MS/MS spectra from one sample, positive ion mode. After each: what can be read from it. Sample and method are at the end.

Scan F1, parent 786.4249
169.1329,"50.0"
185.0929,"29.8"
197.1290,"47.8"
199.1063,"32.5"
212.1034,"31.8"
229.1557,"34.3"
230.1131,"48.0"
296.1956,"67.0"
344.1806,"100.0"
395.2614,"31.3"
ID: No annotation. RT = 4.3 min

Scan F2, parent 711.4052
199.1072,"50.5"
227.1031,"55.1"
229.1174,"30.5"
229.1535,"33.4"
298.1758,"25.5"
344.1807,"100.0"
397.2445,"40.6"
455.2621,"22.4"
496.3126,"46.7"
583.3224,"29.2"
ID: Not annotated. RT = 4.4 min

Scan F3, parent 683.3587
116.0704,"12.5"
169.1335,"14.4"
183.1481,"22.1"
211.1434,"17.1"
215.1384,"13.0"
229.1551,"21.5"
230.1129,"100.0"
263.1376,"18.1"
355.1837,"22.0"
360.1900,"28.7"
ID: Small ions: 116.0704 C5H10NO2+. RT = 4.4 min

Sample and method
Source given for the study: environmental samples
MS platform: maXis
Preparation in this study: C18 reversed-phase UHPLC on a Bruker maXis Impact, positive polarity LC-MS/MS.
Setting: cave
Material: bacterial isolate
Dataset: Cave Bacteria Metabolic Profiling
MassIVE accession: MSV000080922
